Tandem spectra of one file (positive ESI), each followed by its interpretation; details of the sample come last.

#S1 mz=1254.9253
87.0447	64 "C4H7O2+"
88.1127	11
89.0603	6 "C4H9O2+"
91.0583	8
95.0861	4
97.0654	31 "C6H9O+"
98.9847	12
99.0809	53 "C6H11O+"
100.0841	3
101.0602	3
101.0966	10 "C6H13O+"
109.1017	3
113.0600	9 "C6H9O2+"
115.0757	77 "C6H11O2+"
116.0789	4
117.0913	100 "C6H13O2+"
118.0942	5
130.1594	5
132.1020	5
149.0236	7
150.1126	26 "C6H16NO3+"
157.1224	10 "C9H17O2+"
167.0556	9 "C5H11O6+"
175.1329	12 "C9H19O3+"
225.0429	6
239.0949	3
285.0089	6 "C7H9O12+"
299.0616	9
359.0284	5
1251.8877	26
1252.3781	37
1252.8773	22
1253.3748	14
Annotation: Ion formula probably C63H132NO22+. The call may need more than this one scan. Eluted at 4612 s.

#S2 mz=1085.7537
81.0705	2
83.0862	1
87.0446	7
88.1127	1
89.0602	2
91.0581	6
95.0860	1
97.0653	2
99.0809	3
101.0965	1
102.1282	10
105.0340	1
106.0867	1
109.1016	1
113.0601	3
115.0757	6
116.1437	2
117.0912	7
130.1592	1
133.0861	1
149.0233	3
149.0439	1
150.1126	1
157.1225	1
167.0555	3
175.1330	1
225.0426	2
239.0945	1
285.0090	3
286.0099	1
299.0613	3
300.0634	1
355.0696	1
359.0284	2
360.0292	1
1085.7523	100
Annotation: Fragments with one fitting formula: 150.1126 C6H16NO3+, 130.1592 C8H20N+, 116.1437 C7H18N+, 106.0867 C4H12NO2+, 102.1282 C6H16N+, 89.0602 C4H9O2+, 88.1127 C5H14N+, 87.0446 C4H7O2+, 83.0862 C6H11+. No confident formula. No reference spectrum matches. Eluted at 4607 s.

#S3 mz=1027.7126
73.0476	1
75.0447	1 "C3H7O2+"
81.0706	2 "C6H9+"
83.0861	1 "C6H11+"
87.0447	7 "C4H7O2+"
88.1126	1
89.0602	2 "C4H9O2+"
91.0583	2
92.0373	1
95.0861	1 "C7H11+"
97.0653	2 "C6H9O+"
99.0810	4 "C6H11O+"
101.0603	1 "C5H9O2+"
101.0965	1 "C6H13O+"
102.1282	6
105.0340	1 "C7H5O+"
106.0867	1
108.0863	1
109.1015	1 "C8H13+"
113.0601	2 "C6H9O2+"
115.0757	6 "C6H11O2+"
116.1436	2
117.0913	8 "C6H13O2+"
130.1592	2
133.0861	1
149.0233	2
150.1125	3
157.1222	1 "C9H17O2+"
167.0556	1 "C5H11O6+"
175.1327	2 "C9H19O3+"
225.0432	1
285.0093	1
299.0612	1
621.4166	1 "C30H62NaO11+"
1027.7108	100 "C51H104NaO18+ precursor"
Annotation: Ion formula probably C51H104NaO18+. Eluted at 4613 s.

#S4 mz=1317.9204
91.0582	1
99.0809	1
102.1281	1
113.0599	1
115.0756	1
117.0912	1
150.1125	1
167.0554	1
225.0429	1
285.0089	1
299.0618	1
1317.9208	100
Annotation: Likely siloxane background ion. Eluted at 4612 s.

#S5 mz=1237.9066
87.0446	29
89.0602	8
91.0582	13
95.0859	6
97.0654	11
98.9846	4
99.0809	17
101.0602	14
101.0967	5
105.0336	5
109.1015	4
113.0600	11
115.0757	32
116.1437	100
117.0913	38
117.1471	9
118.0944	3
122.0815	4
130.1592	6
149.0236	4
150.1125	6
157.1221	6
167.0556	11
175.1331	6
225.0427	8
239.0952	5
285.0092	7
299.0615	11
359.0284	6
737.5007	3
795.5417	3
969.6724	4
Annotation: Fragments with one fitting formula: 150.1125 C6H16NO3+, 130.1592 C8H20N+, 116.1437 C7H18N+, 89.0602 C4H9O2+, 87.0446 C4H7O2+. No confident formula. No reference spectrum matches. Eluted at 4609 s.

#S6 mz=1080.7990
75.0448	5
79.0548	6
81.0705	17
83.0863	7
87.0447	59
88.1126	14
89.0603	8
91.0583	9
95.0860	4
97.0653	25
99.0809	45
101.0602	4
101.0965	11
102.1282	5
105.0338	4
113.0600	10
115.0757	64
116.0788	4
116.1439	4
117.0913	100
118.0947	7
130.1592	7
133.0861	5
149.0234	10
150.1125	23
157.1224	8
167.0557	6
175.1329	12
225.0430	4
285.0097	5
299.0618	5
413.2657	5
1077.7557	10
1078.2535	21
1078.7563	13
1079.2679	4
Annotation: Fragments with one fitting formula: 150.1125 C6H16NO3+, 130.1592 C8H20N+, 102.1282 C6H16N+, 89.0603 C4H9O2+, 88.1126 C5H14N+, 87.0447 C4H7O2+, 83.0863 C6H11+, 81.0705 C6H9+. No confident formula. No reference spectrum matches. Eluted at 4607 s.

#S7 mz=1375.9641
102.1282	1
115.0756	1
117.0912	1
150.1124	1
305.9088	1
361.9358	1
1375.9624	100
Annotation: Likely siloxane background ion. This scan alone may not settle the call. Eluted at 4608 s.

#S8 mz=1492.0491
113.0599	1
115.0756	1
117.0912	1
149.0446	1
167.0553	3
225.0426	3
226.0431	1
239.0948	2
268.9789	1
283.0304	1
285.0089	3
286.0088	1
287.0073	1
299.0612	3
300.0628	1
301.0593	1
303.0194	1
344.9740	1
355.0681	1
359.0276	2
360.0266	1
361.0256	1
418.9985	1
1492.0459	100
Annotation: Likely siloxane background ion. Eluted at 4607 s.

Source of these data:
Source: Theonella swinhoei
Instrument: Q Exactive
Run details: strain: yellow chemotype
Title: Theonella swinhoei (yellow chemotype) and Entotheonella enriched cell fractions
